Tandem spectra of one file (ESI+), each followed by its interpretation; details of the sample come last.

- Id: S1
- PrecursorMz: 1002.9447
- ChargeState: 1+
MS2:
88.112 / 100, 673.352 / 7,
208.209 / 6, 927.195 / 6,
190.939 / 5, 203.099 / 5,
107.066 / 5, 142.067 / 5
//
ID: Ion formula probably C64H124NO6+. (p = 0.80).

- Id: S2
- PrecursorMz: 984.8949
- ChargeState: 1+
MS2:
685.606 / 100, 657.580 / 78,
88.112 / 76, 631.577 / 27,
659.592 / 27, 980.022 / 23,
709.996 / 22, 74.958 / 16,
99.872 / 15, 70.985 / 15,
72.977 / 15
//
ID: Ion formula probably C63H118NO6+.

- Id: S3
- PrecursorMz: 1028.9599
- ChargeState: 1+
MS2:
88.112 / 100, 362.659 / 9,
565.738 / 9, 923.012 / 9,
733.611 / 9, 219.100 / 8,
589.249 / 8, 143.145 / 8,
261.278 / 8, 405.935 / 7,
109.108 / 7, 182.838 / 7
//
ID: Ion formula probably C66H126NO6+. (p = 0.71).

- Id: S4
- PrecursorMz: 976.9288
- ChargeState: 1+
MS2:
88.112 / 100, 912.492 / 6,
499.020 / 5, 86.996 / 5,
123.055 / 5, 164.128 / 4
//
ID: Ion formula probably C62H122NO6+. Class: Glycerolipids. (p = 0.80).
Peak formulas, by exact mass: 164.128 C7H18NO3+

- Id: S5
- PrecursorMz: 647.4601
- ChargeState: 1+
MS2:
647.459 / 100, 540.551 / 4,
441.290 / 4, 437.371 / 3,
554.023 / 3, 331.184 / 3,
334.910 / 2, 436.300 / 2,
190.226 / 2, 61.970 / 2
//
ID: Ion formula probably C42H64O3P+. A better scan would help confirm this.

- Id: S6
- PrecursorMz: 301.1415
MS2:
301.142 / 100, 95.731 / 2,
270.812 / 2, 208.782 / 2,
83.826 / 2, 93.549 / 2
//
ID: Composition C16H22NaO4+; not identified further. This ion alone may not settle the call.

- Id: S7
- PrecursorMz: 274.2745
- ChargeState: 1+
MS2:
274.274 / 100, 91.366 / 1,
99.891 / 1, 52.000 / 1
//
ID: Ion formula probably C16H36NO2+. A better scan would help confirm this.

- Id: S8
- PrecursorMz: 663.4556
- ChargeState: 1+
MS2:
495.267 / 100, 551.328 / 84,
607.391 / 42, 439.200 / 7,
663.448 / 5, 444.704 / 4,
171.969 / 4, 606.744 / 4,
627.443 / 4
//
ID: [M+H]+ of C42H63O4P, probably Tris(2,4-di-tert-butylphenyl)phosphate, CC(C)(C)c1ccc(OP(=O)(Oc2ccc(C(C)(C)C)cc2C(C)(C)C)Oc2ccc(C(C)(C)C)cc2C(C)(C)C)c(C(C)(C)C)c1. Class: Organic phosphoric acids and derivatives. (p = 0.80).
Peak formulas, by exact mass: 663.448 precursor; 607.391 C38H56O4P+ loss of C4H8; 551.328 C34H48O4P+; 495.267 C30H40O4P+
Chance of each structure for C42H63O4P [M+H]+: 0.80 Tris(2,4-di-tert-butylphenyl)phosphate, CC(C)(C)c1ccc(OP(=O)(Oc2ccc(C(C)(C)C)cc2C(C)(C)C)Oc2ccc(C(C)(C)C)cc2C(C)(C)C)c(C(C)(C)C)c1; 0.04 tris(3,5-ditert-butylphenyl) phosphate, CC(C)(C)c1cc(OP(=O)(Oc2cc(C(C)(C)C)cc(C(C)(C)C)c2)Oc2cc(C(C)(C)C)cc(C(C)(C)C)c2)cc(C(C)(C)C)c1; 0.16 none of these

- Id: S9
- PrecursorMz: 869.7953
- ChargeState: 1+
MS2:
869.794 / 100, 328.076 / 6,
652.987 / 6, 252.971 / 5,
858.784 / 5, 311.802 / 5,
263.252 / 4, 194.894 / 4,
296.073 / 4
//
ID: Composition C55H106NaO5+; not identified further. This ion alone may not settle the call.

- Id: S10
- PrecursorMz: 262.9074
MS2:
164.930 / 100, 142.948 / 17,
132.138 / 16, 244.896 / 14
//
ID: Likely inorganic or metal-containing ion. (p = 0.80).

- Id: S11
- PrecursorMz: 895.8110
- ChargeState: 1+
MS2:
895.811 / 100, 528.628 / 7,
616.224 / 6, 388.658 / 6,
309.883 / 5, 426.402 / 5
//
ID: Ion formula probably C57H108NaO5+. This ion alone may not settle the call.

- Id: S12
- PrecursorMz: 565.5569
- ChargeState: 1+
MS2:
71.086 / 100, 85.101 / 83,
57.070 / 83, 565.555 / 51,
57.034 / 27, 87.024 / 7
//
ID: Formula candidates: C37H73O3+ 0.89. The first would be C37H72O3 as [M+H]+. Under C37H73O3+: fragments: 85.101 C6H13+, 71.086 C5H11+, 57.070 C4H9+, 57.034 C3H5O+.

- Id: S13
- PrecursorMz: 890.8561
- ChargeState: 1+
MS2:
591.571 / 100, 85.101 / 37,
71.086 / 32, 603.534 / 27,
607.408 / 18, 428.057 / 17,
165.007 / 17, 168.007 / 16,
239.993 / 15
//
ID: Ion formula probably C57H112NO5+.
Peak formulas, by exact mass: 591.571 C39H75O3+; 85.101 C6H13+; 71.086 C5H11+

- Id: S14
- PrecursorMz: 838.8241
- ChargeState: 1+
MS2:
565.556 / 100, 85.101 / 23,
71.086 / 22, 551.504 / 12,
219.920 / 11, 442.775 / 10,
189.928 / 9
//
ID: Ion formula probably C53H108NO5+.
Peak formulas, by exact mass: 565.556 C37H73O3+; 85.101 C6H13+; 71.086 C5H11+

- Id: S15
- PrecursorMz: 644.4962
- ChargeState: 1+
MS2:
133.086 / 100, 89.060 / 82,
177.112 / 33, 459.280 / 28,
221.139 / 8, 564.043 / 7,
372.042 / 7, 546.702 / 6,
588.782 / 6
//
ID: Likely formula C32H66O11 ([M+NH4]+, ion C32H70NO11+). Class: Organooxygen compounds. (p = 0.88).
Peak formulas, by exact mass: 459.280 C20H43O11+; 221.139 C10H21O5+; 177.112 C8H17O4+; 133.086 C6H13O3+; 89.060 C4H9O2+
Chance of each structure for C32H66O11 [M+NH4]+: 0.37 CCCCCCCCCCCCOCCOCCOCCOCCOCCOCCOCCOCCOCCOCCO; 0.06 CC(C)CC(C)CC(CC(C)C)OCCOCCOCCOCCOCCOCCOCCOCCOCCOCCO; 0.04 CCCCCCCCCCC(C)OCCOCCOCCOCCOCCOCCOCCOCCOCCOCCO (in silico); 0.53 none of these

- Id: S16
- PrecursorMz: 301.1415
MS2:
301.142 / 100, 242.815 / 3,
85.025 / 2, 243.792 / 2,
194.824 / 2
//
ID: Composition C16H22NaO4+; not identified further. This ion alone may not settle the call.

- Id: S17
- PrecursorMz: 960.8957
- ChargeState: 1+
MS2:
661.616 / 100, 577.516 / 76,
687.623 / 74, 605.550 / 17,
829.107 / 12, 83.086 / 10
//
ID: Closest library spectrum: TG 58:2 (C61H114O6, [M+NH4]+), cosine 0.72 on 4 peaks; too weak to name it. Small ions: 83.086 C6H11+.

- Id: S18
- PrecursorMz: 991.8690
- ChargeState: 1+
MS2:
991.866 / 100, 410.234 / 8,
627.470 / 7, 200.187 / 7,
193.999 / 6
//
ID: Composition C63H116NaO6+; not identified further. This ion alone may not settle the call.

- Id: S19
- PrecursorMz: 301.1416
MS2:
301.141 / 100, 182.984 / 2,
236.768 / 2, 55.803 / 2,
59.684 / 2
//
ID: Composition C16H22NaO4+; not identified further. May be an in-source fragment.

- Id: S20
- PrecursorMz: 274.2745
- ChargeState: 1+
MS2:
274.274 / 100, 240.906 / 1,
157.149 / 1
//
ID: Composition C16H36NO2+; not identified further. A better scan would help confirm this.

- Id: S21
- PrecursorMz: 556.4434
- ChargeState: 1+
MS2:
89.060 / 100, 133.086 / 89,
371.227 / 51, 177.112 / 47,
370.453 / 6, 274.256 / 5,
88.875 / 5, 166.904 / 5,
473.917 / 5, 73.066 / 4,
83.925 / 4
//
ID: [M+NH4]+ of C28H58O9; probably Octaethylene glycol monododecyl ether, CCCCCCCCCCCCOCCOCCOCCOCCOCCOCCOCCOCCO or a near isomer. Class: Organooxygen compounds. (p = 0.75).
Peak formulas, by exact mass: 371.227 C16H35O9+; 177.112 C8H17O4+; 133.086 C6H13O3+; 89.060 C4H9O2+; 73.066 C4H9O+
Chance of each structure for C28H58O9 [M+NH4]+: 0.75 Octaethylene glycol monododecyl ether, CCCCCCCCCCCCOCCOCCOCCOCCOCCOCCOCCOCCO; 0.25 none of these

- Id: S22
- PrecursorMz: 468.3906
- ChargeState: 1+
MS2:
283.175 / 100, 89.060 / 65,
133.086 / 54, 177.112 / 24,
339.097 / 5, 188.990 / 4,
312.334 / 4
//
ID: Likely formula C24H50O7 ([M+NH4]+, ion C24H54NO7+). Class: Organooxygen compounds. (p = 0.88).
Peak formulas, by exact mass: 283.175 C12H27O7+
Chance of each structure for C24H50O7 [M+NH4]+: 0.15 Hexaethylene glycol monododecyl ether, CCCCCCCCCCCCOCCOCCOCCOCCOCCOCCO; 0.05 CCCCCCCCCCC(C)OCCOCCOCCOCCOCCOCCO (in silico); 0.04 CCCCCCCC(CCCC)OCCOCCOCCOCCOCCOCCO; 0.76 none of these

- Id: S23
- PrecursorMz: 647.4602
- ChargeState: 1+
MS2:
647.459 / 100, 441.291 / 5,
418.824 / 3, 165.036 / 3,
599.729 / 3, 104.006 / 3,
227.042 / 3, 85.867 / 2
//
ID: Ion formula probably C42H64O3P+. A better scan would help confirm this.

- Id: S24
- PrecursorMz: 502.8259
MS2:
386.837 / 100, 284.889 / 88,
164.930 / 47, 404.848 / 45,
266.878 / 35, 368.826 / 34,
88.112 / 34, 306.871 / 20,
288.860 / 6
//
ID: Likely inorganic or metal-containing ion. (p = 0.80).

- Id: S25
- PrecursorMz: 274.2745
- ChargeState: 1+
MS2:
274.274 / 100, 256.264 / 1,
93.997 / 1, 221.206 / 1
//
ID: Composition C16H36NO2+; not identified further.

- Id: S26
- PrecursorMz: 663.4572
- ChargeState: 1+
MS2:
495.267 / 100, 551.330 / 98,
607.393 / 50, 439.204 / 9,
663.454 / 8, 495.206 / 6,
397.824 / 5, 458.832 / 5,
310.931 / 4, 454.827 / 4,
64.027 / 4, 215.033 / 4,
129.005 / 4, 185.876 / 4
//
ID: [M+H]+ of C42H63O4P, probably Tris(2,4-di-tert-butylphenyl)phosphate, CC(C)(C)c1ccc(OP(=O)(Oc2ccc(C(C)(C)C)cc2C(C)(C)C)Oc2ccc(C(C)(C)C)cc2C(C)(C)C)c(C(C)(C)C)c1. Class: Organic phosphoric acids and derivatives. (p = 0.78).
Peak formulas, by exact mass: 663.454 precursor; 607.393 C38H56O4P+ loss of C4H8; 551.330 C34H48O4P+; 495.267 C30H40O4P+; 439.204 C26H32O4P+
Chance of each structure for C42H63O4P [M+H]+: 0.78 Tris(2,4-di-tert-butylphenyl)phosphate, CC(C)(C)c1ccc(OP(=O)(Oc2ccc(C(C)(C)C)cc2C(C)(C)C)Oc2ccc(C(C)(C)C)cc2C(C)(C)C)c(C(C)(C)C)c1; 0.04 tris(3,5-ditert-butylphenyl) phosphate, CC(C)(C)c1cc(OP(=O)(Oc2cc(C(C)(C)C)cc(C(C)(C)C)c2)Oc2cc(C(C)(C)C)cc(C(C)(C)C)c2)cc(C(C)(C)C)c1; 0.18 none of these

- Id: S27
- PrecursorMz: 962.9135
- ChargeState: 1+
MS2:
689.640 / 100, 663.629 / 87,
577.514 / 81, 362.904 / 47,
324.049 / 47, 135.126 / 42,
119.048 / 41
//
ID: Composition C61H120NO6+; not identified further.

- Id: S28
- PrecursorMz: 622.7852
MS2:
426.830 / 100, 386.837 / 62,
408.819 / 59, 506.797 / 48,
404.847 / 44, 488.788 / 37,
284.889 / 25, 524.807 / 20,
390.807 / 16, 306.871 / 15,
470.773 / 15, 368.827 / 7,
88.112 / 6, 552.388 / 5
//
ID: Likely inorganic or metal-containing ion. (p = 0.80).

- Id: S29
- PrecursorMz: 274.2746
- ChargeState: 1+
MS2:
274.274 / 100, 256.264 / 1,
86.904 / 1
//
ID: Composition C16H36NO2+; not identified further. A better scan would help confirm this. (p = 0.96).
Peak formulas, by exact mass: 274.274 precursor; 256.264 C16H34NO+ loss of H2O

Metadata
Organism: Homo sapiens
Mass spectrometer: Thermo Q Exactive Orbitrap
Study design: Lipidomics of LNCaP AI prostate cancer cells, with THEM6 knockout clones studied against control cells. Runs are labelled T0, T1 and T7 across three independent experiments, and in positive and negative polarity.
Strain: LNCaP AI
Material: LNCaP AI cells
Method: positive polarity, reversed-phase C18
Extract: butanol-methanol (1:1)
Sample: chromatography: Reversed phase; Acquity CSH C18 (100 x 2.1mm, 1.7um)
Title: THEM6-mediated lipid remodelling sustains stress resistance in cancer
